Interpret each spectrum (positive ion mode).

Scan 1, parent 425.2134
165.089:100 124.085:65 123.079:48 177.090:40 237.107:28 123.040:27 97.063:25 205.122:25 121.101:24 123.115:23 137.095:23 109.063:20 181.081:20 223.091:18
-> Likely formula C20H34O8 ([M+Na]+, ion C20H34NaO8+). This scan alone may not settle the call. Observed at 639 s.
Annotated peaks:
- 109.063: C7H9O+
- 121.101: C9H13+
- 123.115: C9H15+
- 137.095: C9H13O+
- 165.089: C10H13O2+
- 177.090: C11H13O2+
- 181.081: C8H14NaO3+
- 205.122: C13H17O2+
- 223.091: C10H16NaO4+

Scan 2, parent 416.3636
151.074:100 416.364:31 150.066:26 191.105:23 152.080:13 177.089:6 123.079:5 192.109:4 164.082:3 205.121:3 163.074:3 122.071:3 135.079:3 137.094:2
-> Tentative formulas, best first: C26H46N3O+ (96% of fragment height). Observed at 640 s.

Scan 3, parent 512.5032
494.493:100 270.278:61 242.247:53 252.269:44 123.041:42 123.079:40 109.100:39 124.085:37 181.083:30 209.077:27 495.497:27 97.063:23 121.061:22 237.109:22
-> A weak lead: Cer 32:0;O2, C32H65NO3, [M+H]+. Observed at 642 s.

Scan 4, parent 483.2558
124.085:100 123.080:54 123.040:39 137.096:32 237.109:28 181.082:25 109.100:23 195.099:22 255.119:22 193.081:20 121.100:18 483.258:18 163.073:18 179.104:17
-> Tentative formulas, best first: C23H40NaO9+ (100% of fragment height). Small ions: 121.100 C9H13+. Observed at 644 s.

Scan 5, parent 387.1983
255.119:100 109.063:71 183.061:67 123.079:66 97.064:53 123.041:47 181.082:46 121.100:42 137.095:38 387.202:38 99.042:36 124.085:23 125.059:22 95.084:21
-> Ion formula probably C17H32NaO8+. This scan alone may not settle the call. Observed at 647 s.
Annotated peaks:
- 97.064: C6H9O+
- 109.063: C7H9O+
- 121.100: C9H13+
- 125.059: C7H9O2+
- 137.095: C9H13O+
- 181.082: C8H14NaO3+
- 255.119: C11H20NaO5+

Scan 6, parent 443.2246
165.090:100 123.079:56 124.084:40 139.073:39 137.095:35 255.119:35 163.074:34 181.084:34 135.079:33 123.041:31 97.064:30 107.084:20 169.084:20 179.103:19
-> Ion formula probably C20H36NaO9+. This scan alone may not settle the call. Observed at 649 s.
Annotated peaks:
- 97.064: C6H9O+
- 107.084: C8H11+
- 135.079: C9H11O+
- 137.095: C9H13O+
- 163.074: C10H11O2+
- 165.090: C10H13O2+
- 169.084: C9H13O3+
- 181.084: C10H13O3+

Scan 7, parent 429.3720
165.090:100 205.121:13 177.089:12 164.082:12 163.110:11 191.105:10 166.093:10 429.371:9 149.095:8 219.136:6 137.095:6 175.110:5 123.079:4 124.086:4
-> Likely formula C29H48O2 ([M+H]+, ion C29H49O2+). Observed at 653 s.
Annotated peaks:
- 137.095: C9H13O+
- 149.095: C10H13O+
- 163.110: C11H15O+
- 165.090: C10H13O2+
- 175.110: C12H15O+
- 177.089: C11H13O2+
- 191.105: C12H15O2+
- 205.121: C13H17O2+
- 219.136: C14H19O2+
- 429.371: precursor
Possible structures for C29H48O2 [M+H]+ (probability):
- 0.30 C=C(C)CCCC(C)CCCC(C)CCCC1(C)CCc2c(C)c(O)c(C)c(C)c2O1
- 0.03 C=C(C)C(CCC(C)CCCC(C)C)CCC1(C)CCc2c(C)c(O)c(C)c(C)c2O1
- 0.67 other

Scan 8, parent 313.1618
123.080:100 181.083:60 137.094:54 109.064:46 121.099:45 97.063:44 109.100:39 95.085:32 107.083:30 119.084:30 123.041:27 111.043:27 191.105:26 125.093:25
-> Tentative formulas, best first: C16H25O6+ (96% of fragment height). Observed at 656 s.

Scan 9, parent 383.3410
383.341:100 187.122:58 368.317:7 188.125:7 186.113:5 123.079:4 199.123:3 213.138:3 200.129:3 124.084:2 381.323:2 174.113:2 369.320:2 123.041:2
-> Ion formula probably C26H43N2+. Observed at 659 s.
Annotated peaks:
- 187.122: C12H15N2+
- 199.123: C13H15N2+
- 213.138: C14H17N2+
- 383.341: precursor

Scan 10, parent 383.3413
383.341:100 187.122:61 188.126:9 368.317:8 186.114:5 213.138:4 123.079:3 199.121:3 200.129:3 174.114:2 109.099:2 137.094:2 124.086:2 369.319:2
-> Ion formula probably C26H43N2+. Observed at 660 s.
Annotated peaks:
- 187.122: C12H15N2+
- 199.121: C13H15N2+
- 213.138: C14H17N2+
- 383.341: precursor

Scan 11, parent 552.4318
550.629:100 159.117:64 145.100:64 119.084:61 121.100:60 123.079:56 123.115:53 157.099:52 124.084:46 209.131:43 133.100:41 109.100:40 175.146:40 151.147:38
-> Small ions: 151.147 C11H19+, 133.100 C10H13+. Observed at 660 s.

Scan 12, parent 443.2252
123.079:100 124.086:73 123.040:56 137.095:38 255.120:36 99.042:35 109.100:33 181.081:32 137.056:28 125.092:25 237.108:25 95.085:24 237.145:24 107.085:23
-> Ion formula probably C20H36NaO9+. This scan alone may not settle the call. Observed at 664 s.
Annotated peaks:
- 95.085: C7H11+
- 107.085: C8H11+
- 109.100: C8H13+
- 125.092: C6H14NaO+
- 137.095: C9H13O+
- 181.081: C8H14NaO3+

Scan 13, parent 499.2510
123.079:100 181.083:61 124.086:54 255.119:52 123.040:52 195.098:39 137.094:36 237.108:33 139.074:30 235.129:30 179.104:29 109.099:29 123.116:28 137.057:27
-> Ion formula probably C23H40NaO10+. Observed at 664 s.
Annotated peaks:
- 123.116: C9H15+
- 139.074: C8H11O2+

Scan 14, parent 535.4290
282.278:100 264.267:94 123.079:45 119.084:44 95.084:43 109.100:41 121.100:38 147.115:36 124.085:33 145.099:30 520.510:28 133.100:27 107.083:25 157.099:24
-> Tentative formulas, best first: C28H59N2O7+ (95% of fragment height). Observed at 670 s.

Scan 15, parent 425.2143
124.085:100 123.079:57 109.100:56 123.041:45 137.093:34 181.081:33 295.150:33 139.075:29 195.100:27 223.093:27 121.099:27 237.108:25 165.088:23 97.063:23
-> Likely formula C20H34O8 ([M+Na]+, ion C20H34NaO8+). This scan alone may not settle the call. Observed at 673 s.
Annotated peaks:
- 97.063: C6H9O+
- 109.100: C8H13+
- 121.099: C9H13+
- 139.075: C8H11O2+
- 181.081: C8H14NaO3+
- 195.100: C11H15O3+

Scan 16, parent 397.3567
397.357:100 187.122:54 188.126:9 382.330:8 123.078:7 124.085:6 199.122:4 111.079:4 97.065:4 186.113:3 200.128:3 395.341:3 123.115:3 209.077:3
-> Tentative formulas, best first: C27H45N2+ (58% of fragment height). Observed at 676 s.

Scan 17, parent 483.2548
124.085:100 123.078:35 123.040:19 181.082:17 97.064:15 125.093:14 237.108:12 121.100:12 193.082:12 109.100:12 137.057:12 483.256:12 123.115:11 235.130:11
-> Tentative formulas, best first: C20H39N2O11+ (100% of fragment height). Observed at 677 s.

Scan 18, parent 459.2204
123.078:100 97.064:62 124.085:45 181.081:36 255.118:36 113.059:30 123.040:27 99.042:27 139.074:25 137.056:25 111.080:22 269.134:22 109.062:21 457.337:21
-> Ion formula probably C20H36NaO10+. Another ion of the same compound would help confirm this. Observed at 677 s.
Annotated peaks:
- 97.064: C6H9O+
- 99.042: C5H7O2+
- 111.080: C7H11O+
- 113.059: C6H9O2+
- 137.056: C6H10NaO2+
- 139.074: C8H11O2+
- 181.081: C8H14NaO3+

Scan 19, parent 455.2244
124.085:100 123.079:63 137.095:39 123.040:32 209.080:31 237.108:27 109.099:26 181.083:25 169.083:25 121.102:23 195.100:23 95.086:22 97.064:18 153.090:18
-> Ion formula probably C21H36NaO9+. The call may need more than this one scan. Observed at 678 s.
Annotated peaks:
- 95.086: C7H11+
- 97.064: C6H9O+
- 121.102: C9H13+
- 137.095: C9H13O+
- 153.090: C9H13O2+
- 195.100: C11H15O3+
- 209.080: C11H13O4+

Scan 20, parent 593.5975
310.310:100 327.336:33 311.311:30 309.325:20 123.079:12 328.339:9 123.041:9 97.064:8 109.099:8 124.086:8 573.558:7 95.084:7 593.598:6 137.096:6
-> Tentatively CCCCCCCCCCCCCCCCCC(=O)NCCNC(=O)CCCCCCCCCCCCCCCCC or a related isomer (C38H76N2O2, [M+H]+). Observed at 686 s.
Annotated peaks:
- 95.084: C7H11+
- 97.064: C6H9O+
- 109.099: C8H13+
- 137.096: C9H13O+
- 309.325: C20H41N2+
- 310.310: C20H40NO+
- 327.336: C20H43N2O+
- 593.598: precursor
Possible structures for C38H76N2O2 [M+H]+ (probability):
- 0.66 CCCCCCCCCCCCCCCCCC(=O)NCCNC(=O)CCCCCCCCCCCCCCCCC
- 0.03 N-(2-aminoethyl)-N-octadecanoyloctadecanamide, CCCCCCCCCCCCCCCCCC(=O)N(CCN)C(=O)CCCCCCCCCCCCCCCCC
- 0.03 CC(C)CCCCCCCCCCCCCCC(=O)NCCNC(=O)CCCCCCCCCCCCCCC(C)C
- 0.28 other

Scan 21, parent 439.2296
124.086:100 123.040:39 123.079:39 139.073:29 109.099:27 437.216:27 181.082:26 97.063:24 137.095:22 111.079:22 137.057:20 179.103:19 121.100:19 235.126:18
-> Ion formula probably C21H36NaO8+. The call may need more than this one scan. Observed at 702 s.
Annotated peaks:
- 121.100: C9H13+
- 137.095: C9H13O+
- 235.126: C12H20NaO3+

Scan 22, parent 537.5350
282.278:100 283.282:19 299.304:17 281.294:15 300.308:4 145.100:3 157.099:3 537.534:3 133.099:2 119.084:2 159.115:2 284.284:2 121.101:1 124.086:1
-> Tentatively N-[2-(hexadecanoylamino)ethyl]hexadecanamide, CCCCCCCCCCCCCCCC(=O)NCCNC(=O)CCCCCCCCCCCCCCC or a related isomer (C34H68N2O2, [M+H]+). Observed at 706 s.
Annotated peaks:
- 281.294: C18H37N2+
- 282.278: C18H36NO+
- 299.304: C18H39N2O+
- 537.534: precursor
Possible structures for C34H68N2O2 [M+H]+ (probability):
- 0.67 N-[2-(hexadecanoylamino)ethyl]hexadecanamide, CCCCCCCCCCCCCCCC(=O)NCCNC(=O)CCCCCCCCCCCCCCC
- 0.33 other

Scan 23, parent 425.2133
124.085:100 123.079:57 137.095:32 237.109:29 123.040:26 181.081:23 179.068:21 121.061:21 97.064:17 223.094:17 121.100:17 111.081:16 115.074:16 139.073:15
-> Likely formula C20H34O8 ([M+Na]+, ion C20H34NaO8+). This scan alone may not settle the call. Observed at 706 s.
Annotated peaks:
- 97.064: C6H9O+
- 111.081: C7H11O+
- 115.074: C6H11O2+
- 121.061: C6H10NaO+
- 121.100: C9H13+
- 137.095: C9H13O+
- 181.081: C8H14NaO3+
- 223.094: C12H15O4+

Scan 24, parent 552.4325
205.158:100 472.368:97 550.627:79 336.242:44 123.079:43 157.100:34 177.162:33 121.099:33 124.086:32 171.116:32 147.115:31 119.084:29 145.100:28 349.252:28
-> No annotation. Observed at 709 s.

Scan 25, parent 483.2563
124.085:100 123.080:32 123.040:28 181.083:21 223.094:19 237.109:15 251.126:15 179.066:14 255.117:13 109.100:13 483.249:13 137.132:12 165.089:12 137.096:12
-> Small ions: 137.132 C10H17+, 137.096 C9H13O+. Observed at 710 s.

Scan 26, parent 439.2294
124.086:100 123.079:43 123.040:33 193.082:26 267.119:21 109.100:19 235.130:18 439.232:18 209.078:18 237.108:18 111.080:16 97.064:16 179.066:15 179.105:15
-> Tentative formulas, best first: C21H36NaO8+ (96% of fragment height). Observed at 712 s.

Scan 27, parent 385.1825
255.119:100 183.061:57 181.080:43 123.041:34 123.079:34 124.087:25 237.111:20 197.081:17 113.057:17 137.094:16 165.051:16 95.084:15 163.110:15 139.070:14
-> Tentative formulas, best first: C17H30NaO8+ (95% of fragment height). Observed at 721 s.

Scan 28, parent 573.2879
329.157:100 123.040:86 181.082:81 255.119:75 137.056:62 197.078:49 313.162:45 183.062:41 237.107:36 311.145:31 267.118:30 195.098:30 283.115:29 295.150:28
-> Tentative formulas, best first: C26H46NaO12+ (100% of fragment height). Observed at 746 s.

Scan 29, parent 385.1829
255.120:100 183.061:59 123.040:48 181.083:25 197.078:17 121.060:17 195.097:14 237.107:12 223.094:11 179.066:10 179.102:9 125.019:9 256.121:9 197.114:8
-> Ion formula probably C17H30NaO8+. Observed at 750 s.
Annotated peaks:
- 121.060: C6H10NaO+
- 125.019: C4H6NaO3+
- 179.066: C8H12NaO3+
- 179.102: C9H16NaO2+
- 183.061: C7H12NaO4+
- 195.097: C9H16NaO3+
- 223.094: C10H16NaO4+
- 237.107: C11H18NaO4+

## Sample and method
Species named by the depositors: Homo sapiens
MS platform: maXis
Preparation in this study: Ethanol extraction of food, fecal and plasma samples; C18 reversed-phase UHPLC, positive polarity, Bruker maXis Impact qTOF LC-MS/MS.
Extract: ethanol
Method: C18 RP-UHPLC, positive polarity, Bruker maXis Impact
Project: CIAO C18-LC-MS/MS Positive Polarity
